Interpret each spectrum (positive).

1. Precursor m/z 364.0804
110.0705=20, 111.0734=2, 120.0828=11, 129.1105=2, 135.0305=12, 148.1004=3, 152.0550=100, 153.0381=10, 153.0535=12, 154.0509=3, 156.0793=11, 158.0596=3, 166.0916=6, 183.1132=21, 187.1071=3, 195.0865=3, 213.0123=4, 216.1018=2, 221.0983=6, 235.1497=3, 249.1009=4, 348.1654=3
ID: Tentative formulas, best first: C12H18N3O8S+ (88% of fragment height); C16H18N3O3S2+ (92% of fragment height). RT = 435 s

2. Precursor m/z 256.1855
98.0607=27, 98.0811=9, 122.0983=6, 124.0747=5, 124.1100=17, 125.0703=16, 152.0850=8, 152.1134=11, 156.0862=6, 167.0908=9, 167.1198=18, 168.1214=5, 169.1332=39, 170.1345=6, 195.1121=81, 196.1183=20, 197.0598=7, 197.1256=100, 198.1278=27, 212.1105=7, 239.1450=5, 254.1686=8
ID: Small ions: 122.0983 C8H12N+. RT = 436 s

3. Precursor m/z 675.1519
115.0445=5, 116.0412=5, 120.9612=6, 155.0761=6, 197.1157=6, 225.0231=6, 253.0079=6, 256.1716=8, 256.1920=11, 282.9992=4, 284.9946=5 <C3H9O15+>, 298.9577=4, 325.1161=5, 347.0904=100, 348.0934=18, 351.2023=5, 369.6853=5, 408.1803=4, 410.1196=5, 430.2347=5, 446.0752=6, 596.1600=7
ID: Ion formula probably C29H32NaO17+. Estimated probability 0.54. RT = 442 s

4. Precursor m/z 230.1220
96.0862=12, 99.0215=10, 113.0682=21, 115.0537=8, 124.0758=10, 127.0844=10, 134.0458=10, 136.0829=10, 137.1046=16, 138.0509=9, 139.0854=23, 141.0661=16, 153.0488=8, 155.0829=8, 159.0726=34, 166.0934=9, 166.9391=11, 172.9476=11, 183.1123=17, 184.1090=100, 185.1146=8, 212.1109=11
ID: Losses from the precursor: H2O to 212.1109. RT = 474 s

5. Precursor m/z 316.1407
118.0678=9, 125.0724=8 <C6H9N2O+>, 130.0646=49 <C9H8N+>, 131.0650=8, 132.0767=19 <C4H10N3O2+>, 133.0892=7, 144.0798=14 <C10H10N+>, 146.0567=47 <C4H8N3O3+>, 147.0595=7, 153.0526=8, 159.0920=29 <C10H11N2+>, 169.0715=7 <C6H9N4O2+>, 170.0649=19, 171.0873=11 <C6H11N4O2+>, 187.0881=7 <C11H11N2O+>, 188.0706=100 <C11H10NO2+>, 189.0716=14, 225.0924=21, 226.0959=43, 270.0815=34, 270.1259=24, 271.0927=15
ID: Ion formula probably C15H18N5O3+. Estimated probability 0.59. RT = 581 s

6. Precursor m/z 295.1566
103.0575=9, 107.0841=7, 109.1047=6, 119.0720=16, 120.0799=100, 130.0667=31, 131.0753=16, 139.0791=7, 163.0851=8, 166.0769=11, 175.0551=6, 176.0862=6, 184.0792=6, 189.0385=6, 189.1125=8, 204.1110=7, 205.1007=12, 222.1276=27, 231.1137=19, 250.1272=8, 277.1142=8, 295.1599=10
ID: Not annotated. RT = 582 s

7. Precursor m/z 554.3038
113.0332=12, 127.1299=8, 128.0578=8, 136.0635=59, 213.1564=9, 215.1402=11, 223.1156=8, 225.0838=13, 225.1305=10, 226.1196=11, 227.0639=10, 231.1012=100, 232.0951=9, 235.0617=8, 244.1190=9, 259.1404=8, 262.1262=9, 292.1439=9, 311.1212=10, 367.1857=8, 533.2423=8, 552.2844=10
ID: Small ions: 113.0332 C4H5N2O2+. RT = 603 s

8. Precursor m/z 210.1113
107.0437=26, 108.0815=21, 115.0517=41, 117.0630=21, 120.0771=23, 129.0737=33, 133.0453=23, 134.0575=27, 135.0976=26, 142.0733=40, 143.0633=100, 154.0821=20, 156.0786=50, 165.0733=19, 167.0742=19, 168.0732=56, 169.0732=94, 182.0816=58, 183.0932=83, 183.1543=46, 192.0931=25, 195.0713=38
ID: Losses from the precursor: 3 H2O to 156.0786. Small ions: 108.0815 C7H10N+. RT = 619 s

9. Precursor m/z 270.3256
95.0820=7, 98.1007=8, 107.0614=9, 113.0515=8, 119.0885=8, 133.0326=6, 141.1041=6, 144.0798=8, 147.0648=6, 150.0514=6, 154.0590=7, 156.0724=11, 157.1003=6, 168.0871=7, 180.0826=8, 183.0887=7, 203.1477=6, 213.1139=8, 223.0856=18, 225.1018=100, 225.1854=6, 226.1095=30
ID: Unknown. RT = 630 s

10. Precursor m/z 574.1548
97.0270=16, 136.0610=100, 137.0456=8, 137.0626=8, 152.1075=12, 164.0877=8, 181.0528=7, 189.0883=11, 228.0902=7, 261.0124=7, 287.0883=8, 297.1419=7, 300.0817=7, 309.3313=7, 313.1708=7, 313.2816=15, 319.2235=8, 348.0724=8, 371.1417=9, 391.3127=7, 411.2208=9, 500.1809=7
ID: Tentative formulas, best first: C19H32N3O15S+ (82% of fragment height). RT = 668 s

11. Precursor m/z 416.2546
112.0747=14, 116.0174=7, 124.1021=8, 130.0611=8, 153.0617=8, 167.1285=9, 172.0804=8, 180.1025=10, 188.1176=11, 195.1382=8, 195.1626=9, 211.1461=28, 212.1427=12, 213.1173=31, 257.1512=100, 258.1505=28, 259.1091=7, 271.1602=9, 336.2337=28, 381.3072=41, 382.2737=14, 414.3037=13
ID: No confident match or formula. RT = 711 s

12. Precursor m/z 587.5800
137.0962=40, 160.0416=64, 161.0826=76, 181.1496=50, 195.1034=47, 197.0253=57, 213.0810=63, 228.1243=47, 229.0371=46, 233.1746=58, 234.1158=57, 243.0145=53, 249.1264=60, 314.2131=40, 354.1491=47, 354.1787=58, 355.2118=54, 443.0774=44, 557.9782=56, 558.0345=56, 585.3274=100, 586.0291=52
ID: Ion formula probably C37H76N2NaO+. Another ion of the same compound would help confirm this. RT = 714 s

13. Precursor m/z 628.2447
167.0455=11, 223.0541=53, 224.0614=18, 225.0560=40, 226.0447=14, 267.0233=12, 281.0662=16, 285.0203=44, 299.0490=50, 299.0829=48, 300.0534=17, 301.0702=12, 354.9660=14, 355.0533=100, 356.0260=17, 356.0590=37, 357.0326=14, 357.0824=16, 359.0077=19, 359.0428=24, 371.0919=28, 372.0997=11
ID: Likely siloxane background ion. A better scan would help confirm this. Estimated probability 0.93. RT = 746 s

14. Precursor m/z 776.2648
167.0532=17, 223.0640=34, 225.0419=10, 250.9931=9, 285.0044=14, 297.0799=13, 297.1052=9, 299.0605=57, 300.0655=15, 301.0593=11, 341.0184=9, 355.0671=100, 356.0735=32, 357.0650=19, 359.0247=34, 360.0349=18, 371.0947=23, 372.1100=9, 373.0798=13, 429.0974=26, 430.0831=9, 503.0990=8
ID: Likely siloxane background ion. A better scan would help confirm this. Estimated probability 0.83. RT = 761 s

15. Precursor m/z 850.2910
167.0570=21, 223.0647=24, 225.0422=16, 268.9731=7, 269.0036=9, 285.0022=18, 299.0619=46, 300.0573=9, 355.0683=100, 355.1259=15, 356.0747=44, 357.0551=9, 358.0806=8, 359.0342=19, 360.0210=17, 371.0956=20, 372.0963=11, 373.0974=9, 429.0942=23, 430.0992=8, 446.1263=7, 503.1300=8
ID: Likely siloxane background ion. A better scan would help confirm this. Estimated probability 0.89. RT = 809 s

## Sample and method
Study organism: Colostethus panamansis
Instrument: maXis
Sample metadata: extract: ethyl acetate; setting: ventral skin; medium: R2A broth
Data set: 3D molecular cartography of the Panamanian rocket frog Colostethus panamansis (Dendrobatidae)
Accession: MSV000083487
